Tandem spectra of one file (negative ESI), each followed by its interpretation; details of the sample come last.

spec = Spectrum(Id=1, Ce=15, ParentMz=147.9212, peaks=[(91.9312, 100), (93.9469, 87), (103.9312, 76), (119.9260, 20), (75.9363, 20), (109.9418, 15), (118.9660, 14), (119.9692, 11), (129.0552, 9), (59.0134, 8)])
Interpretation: Reads as inorganic or metal-containing ion. Estimated probability 0.80.

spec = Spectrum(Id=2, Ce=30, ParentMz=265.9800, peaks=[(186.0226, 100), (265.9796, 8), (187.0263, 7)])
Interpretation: Ion C7H8NO6S2-, likely [M-H]- of C7H9NO6S2; structure open. Estimated probability 0.75.
Peak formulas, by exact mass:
- m/z 265.9796 precursor
- m/z 186.0226 C7H8NO3S-

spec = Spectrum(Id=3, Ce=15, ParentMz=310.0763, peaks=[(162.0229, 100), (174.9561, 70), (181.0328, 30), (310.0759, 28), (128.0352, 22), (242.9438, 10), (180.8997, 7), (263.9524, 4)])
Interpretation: Losses from the precursor: C5H7NO3 to 181.0328. Low-mass fragments fit 128.0352 C5H6NO3-. No confident formula. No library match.

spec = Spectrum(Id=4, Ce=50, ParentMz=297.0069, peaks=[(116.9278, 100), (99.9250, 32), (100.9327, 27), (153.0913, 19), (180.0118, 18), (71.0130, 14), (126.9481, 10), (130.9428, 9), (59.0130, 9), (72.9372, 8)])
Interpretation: Low-mass fragments fit 71.0130 C3H3O2-, 59.0130 C2H3O2-. No confident formula. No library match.

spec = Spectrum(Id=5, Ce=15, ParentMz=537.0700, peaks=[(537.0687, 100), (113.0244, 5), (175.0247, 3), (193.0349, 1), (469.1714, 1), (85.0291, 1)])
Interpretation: Low-mass fragments fit 113.0244 C5H5O3-, 85.0291 C4H5O2-. Commonly read as 113.0244 (hexuronic acid or hexose fragment), though other structures fit. Formula candidates: C26H17O13- (85% of fragment height). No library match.

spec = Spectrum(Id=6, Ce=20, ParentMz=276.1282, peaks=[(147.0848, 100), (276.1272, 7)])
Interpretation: Ion formula probably C12H22NO4S-. A better scan would help confirm this. Estimated probability 0.74.
Peak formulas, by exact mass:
- m/z 276.1272 precursor
- m/z 147.0848 C7H15OS-
Candidates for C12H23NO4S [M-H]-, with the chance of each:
- 0.07 CC(=O)NC(CSCCCCCCCO)C(=O)O (in silico)
- 0.04 CCCCCC(O)CSCC(NC(C)=O)C(=O)O (in silico)
- 0.89 something else

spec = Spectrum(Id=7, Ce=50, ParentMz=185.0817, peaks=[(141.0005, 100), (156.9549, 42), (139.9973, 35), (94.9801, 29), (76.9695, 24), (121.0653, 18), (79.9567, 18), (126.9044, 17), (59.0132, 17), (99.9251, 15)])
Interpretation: Ion formula probably C9H13O4-. Much of the strong signal is not assigned to this ion.

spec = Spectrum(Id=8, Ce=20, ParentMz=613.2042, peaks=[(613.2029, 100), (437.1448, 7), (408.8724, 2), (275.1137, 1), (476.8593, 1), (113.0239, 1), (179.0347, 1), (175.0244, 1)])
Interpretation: Formula candidates: C24H37O18- (73% of fragment height). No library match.

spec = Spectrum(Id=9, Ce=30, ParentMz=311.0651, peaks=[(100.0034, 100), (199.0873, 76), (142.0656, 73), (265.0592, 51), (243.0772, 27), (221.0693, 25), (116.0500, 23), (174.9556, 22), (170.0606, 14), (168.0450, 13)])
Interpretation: Ion formula probably C14H10F3N2O3-. Estimated probability 0.56.
Peak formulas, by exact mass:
- m/z 265.0592 C13H8F3N2O-
- m/z 170.0606 C11H8NO-
- m/z 168.0450 C11H6NO-
- m/z 142.0656 C10H8N-
- m/z 116.0500 C8H6N-
- m/z 100.0034 C3H2NO3-

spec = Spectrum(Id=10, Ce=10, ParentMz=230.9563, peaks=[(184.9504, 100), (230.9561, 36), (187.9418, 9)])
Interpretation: Reads as inorganic or metal-containing ion. Estimated probability 0.80.

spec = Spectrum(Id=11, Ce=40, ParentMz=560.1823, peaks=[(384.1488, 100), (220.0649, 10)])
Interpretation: Losses from the precursor: C6H8O6 to 384.1488. Formula candidates: C24H34NO12S- (94% of fragment height). If right, neutral C24H35NO12S, [M-H]-. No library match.

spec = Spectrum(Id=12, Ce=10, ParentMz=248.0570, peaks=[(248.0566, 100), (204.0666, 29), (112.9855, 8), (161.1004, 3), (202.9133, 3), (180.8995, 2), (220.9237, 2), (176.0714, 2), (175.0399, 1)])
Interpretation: Ion C12H10NO5-, likely [M-H]- of C12H11NO5; structure open. Estimated probability 0.81.
Peak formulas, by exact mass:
- m/z 248.0566 precursor
- m/z 204.0666 C11H10NO3-
- m/z 176.0714 C10H10NO2-
- m/z 175.0399 C10H7O3-

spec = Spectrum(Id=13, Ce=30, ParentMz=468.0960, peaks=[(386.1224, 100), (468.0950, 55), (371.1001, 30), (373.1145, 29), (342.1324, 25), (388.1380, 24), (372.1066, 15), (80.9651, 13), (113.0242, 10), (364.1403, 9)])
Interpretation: Losses from the precursor: SO3 to 388.1380. Low-mass fragments fit 113.0242 C5H5O3-. Formula candidates: C20H22NO10S- (93% of fragment height). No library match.

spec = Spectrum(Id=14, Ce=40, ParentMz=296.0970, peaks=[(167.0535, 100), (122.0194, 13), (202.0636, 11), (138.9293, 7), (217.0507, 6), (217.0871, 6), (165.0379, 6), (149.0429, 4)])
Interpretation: Ion C14H18NO4S-, likely [M-H]- of C14H19NO4S; structure open. Likely class: Carboxylic acids and derivatives. Estimated probability 0.82.
Peak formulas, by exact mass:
- m/z 217.0871 C13H13O3-
- m/z 217.0507 C12H9O4-
- m/z 202.0636 C12H10O3-•
- m/z 167.0535 C9H11OS-
- m/z 165.0379 C9H9OS-
- m/z 149.0429 C9H9S-
- m/z 122.0194 C7H6S-•

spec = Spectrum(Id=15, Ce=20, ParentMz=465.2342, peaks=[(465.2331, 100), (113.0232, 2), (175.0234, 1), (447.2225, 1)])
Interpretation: Ion formula probably C21H37O11-. Estimated probability 0.64.
Peak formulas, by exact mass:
- m/z 465.2331 precursor
- m/z 447.2225 C21H35O10-
- m/z 175.0234 C6H7O6-
- m/z 113.0232 C5H5O3-

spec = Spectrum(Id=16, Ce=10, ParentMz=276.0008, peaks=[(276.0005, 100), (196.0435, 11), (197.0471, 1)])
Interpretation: Ion formula probably C9H10NO5S2-. Estimated probability 0.67.
Peak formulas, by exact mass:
- m/z 276.0005 precursor
- m/z 196.0435 C9H10NO2S-

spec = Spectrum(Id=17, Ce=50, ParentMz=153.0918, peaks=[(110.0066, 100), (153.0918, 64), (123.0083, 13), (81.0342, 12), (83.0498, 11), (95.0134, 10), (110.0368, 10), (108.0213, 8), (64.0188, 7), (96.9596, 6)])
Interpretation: Ion formula probably C9H13O2-. Much of the strong signal is not assigned to this ion.

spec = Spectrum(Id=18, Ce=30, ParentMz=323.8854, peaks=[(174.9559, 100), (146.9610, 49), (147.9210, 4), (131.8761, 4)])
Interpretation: Reads as inorganic or metal-containing ion. Estimated probability 0.80.

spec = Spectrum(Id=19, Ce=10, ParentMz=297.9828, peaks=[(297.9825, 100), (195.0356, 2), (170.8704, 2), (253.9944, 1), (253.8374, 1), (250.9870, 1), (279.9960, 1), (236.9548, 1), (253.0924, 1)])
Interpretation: Ion formula C9H9NNaO5S2-; adduct and structure open. This ion alone may not settle the call.

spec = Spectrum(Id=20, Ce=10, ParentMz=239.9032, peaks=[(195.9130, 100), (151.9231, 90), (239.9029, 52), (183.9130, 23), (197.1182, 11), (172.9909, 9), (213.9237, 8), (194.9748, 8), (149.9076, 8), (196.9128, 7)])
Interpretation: Reads as inorganic or metal-containing ion. Estimated probability 0.80.

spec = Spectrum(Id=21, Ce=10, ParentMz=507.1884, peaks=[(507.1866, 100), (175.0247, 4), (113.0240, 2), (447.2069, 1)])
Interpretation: Ion C25H31O11-, likely [M-H]- of C25H32O11; structure open. Estimated probability 0.89.
Peak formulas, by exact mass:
- m/z 507.1866 precursor
- m/z 175.0247 C6H7O6-
- m/z 113.0240 C5H5O3-
Candidates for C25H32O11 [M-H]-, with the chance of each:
- 0.18 COc1ccc(CC(C)C(C)Cc2ccc(OO)c(O)c2)cc1OC1OC(C(=O)O)C(O)C(O)C1O
- 0.82 something else

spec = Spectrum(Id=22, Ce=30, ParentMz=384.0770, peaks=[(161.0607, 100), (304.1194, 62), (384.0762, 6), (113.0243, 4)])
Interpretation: Losses from the precursor: SO3 to 304.1194. Formula candidates: C16H18NO8S- (93% of fragment height). If right, neutral C16H19NO8S, [M-H]-. If C16H18NO8S-: fragment formulas: 304.1194 C16H18NO5-, 161.0607 C10H9O2-, 113.0243 C5H5O3-. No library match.

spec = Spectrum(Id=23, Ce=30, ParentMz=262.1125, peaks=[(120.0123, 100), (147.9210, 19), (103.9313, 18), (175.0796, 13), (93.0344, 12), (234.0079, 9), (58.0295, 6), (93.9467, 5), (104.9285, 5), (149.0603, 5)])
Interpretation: Low-mass fragments fit 58.0295 C2H4NO-. Formula candidates: C11H20NO4S- (49% of fragment height). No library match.

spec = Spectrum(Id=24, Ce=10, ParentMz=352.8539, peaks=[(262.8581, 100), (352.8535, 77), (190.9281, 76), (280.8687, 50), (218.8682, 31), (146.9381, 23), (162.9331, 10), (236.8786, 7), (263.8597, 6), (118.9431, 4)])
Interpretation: Reads as inorganic or metal-containing ion. Estimated probability 0.80.

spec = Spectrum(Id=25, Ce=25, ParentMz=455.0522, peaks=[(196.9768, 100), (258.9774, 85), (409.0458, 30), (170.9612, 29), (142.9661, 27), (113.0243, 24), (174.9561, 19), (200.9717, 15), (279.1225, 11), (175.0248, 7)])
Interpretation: Losses from the precursor: CH2O2 to 409.0458. Low-mass fragments fit 113.0243 C5H5O3-. Commonly read as 113.0243 (hexuronic acid or hexose fragment), though other structures fit. Formula candidates: C15H19O14S- (93% of fragment height). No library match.

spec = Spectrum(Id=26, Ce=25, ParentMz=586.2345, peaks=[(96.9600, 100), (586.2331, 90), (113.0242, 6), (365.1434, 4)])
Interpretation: Formula candidates: C27H40NO11S- (94% of fragment height). If right, neutral C27H41NO11S, [M-H]-. If C27H40NO11S-: assigned ions: 113.0242 C5H5O3-, 96.9600 HO4S-. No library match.

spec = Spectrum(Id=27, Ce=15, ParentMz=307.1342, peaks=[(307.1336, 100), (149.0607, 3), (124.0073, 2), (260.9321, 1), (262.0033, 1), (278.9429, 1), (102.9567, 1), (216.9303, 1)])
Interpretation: Ion C12H23N2O5S-, likely [M-H]- of C12H24N2O5S; structure open. Estimated probability 0.80.
Peak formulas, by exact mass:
- m/z 307.1336 precursor
- m/z 149.0607 C9H9O2-
- m/z 124.0073 C2H6NO3S-
Candidates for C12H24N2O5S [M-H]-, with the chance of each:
- 0.11 2-[[2-(octanoylamino)acetyl]amino]ethanesulfonic acid, CCCCCCCC(=O)NCC(=O)NCCS(=O)(=O)O (in silico)
- 0.03 NC(=O)CCCCCCCCC(=O)NCCS(=O)(=O)O (in silico)
- 0.86 something else

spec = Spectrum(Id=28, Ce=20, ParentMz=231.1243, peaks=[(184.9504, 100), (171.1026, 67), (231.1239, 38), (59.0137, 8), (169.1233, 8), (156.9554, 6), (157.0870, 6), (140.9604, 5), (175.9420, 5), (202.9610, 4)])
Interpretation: Ion formula C11H19O5-; adduct and structure open.

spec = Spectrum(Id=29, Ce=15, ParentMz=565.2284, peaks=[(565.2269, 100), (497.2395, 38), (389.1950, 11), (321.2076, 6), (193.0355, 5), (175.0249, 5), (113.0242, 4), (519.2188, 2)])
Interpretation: Losses from the precursor: C6H8O6 to 389.1950. Low-mass fragments fit 113.0242 C5H5O3-. Formula candidates: C22H38N4O11P- (89% of fragment height). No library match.

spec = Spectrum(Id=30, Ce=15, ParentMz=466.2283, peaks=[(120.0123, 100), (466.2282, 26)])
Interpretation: Formula candidates: C24H36NO6S- (70% of fragment height). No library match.

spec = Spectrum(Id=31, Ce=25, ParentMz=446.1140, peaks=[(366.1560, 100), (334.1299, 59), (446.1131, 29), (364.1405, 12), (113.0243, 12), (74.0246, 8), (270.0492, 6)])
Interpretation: Ion formula probably C19H20N5O6S-. Estimated probability 0.56.
Peak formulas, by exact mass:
- m/z 446.1131 precursor
- m/z 366.1560 C19H20N5O3-
- m/z 364.1405 C19H18N5O3-
- m/z 113.0243 C5H5O3-
- m/z 74.0246 C2H4NO2-

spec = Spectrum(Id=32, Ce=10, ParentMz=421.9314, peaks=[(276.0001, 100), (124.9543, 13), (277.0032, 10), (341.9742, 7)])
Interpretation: Formula candidates: C13H11BrCl2N3O4- (71% of fragment height). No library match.

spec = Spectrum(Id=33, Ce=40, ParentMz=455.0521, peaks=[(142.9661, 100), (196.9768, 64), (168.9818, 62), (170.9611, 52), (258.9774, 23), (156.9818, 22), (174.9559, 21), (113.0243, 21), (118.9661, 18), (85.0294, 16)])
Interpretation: Low-mass fragments fit 113.0243 C5H5O3-, 85.0294 C4H5O2-. Commonly read as 113.0243 (hexuronic acid or hexose fragment), though other structures fit. No confident formula. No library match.

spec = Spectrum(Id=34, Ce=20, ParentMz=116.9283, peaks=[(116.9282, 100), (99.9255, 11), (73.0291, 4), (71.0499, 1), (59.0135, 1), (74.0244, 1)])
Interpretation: No confident formula. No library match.

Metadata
Species named by the depositors: Homo sapiens
Title: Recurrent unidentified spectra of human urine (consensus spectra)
